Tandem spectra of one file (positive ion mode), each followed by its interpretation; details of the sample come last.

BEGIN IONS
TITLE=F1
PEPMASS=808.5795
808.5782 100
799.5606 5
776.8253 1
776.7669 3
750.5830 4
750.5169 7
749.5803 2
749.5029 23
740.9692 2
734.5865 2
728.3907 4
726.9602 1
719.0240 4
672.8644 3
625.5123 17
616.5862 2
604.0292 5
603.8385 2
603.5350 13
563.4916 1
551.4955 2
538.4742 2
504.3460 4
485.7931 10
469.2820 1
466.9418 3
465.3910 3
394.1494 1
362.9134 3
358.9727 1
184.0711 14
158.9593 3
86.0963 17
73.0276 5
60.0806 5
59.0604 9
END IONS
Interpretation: Ion formula C44H84NNaO8P+; adduct and structure open. Likely class: Glycerophospholipids.
Peak formulas, by exact mass: m/z 60.0806 C3H10N+; m/z 73.0276 C3H5O2+; m/z 86.0963 C5H12N+; m/z 504.3460 C26H51NO6P+; m/z 603.5350 C39H71O4+; m/z 616.5862 C37H78NO5+; m/z 749.5803 C43H83NaO6P+ (CHNO2 lost); m/z 750.5169 C41H76NaO8P+•; m/z 808.5782 precursor

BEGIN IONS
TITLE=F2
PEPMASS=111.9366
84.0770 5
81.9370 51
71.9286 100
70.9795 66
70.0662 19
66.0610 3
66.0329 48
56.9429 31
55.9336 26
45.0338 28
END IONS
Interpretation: Reads as inorganic or metal-containing ion.

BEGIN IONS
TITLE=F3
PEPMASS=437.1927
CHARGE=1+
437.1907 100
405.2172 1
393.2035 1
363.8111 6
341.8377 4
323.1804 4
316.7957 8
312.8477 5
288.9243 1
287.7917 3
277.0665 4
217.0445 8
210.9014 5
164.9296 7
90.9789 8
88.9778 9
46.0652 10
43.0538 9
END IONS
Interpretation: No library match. No confident formula. Fragments with one fitting formula: 46.0652 C2H8N+, 43.0538 C3H7+.

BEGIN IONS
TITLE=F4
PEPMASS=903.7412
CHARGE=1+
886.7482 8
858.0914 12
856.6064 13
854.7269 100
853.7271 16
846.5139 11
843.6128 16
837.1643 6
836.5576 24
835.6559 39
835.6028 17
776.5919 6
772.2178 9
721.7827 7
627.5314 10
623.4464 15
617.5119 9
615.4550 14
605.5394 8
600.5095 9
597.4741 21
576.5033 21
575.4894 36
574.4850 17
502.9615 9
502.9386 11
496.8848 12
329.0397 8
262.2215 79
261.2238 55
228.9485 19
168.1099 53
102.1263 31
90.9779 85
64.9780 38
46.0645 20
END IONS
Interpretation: Ion formula probably C59H99O6+. Some main peaks are unassigned, so the spectrum may be mixed.

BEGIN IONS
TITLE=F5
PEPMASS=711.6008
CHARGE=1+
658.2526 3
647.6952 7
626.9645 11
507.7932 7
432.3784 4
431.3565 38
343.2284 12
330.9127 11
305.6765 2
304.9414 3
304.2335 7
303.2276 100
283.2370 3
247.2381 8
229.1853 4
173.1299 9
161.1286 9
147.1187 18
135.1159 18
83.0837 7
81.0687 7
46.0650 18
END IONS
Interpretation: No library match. No confident formula. Fragments with one fitting formula: 135.1159 C10H15+, 46.0650 C2H8N+.

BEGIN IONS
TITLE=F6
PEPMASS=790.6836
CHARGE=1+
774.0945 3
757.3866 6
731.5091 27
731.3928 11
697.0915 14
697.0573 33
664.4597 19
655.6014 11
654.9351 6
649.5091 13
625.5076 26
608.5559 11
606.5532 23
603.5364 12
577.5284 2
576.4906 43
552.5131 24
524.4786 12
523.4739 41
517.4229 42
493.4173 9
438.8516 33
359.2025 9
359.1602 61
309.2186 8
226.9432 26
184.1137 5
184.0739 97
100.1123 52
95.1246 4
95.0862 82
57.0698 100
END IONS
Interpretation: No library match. No confident formula. Fragments with one fitting formula: 100.1123 C6H14N+, 95.0862 C7H11+, 57.0698 C4H9+.

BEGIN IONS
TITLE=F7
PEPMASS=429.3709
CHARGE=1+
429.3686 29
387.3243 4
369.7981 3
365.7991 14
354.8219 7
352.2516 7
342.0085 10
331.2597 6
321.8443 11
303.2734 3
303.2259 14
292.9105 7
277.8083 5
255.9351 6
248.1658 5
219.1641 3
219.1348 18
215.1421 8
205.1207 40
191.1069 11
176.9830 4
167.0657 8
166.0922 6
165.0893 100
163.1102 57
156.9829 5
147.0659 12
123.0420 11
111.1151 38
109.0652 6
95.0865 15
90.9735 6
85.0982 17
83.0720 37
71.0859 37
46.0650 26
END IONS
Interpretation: Ion formula probably C29H49O2+. Some main peaks are unassigned, so the spectrum may be mixed.

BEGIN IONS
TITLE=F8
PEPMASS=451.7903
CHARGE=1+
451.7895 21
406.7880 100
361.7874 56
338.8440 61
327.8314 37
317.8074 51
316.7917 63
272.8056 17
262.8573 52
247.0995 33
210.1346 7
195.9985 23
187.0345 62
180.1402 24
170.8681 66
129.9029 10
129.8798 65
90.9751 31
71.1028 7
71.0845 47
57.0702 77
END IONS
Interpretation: Reads as inorganic or metal-containing ion.

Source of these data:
Sample origin: Homo sapiens
Mass spectrometer: 6545 Q-TOF LC/MS
Study: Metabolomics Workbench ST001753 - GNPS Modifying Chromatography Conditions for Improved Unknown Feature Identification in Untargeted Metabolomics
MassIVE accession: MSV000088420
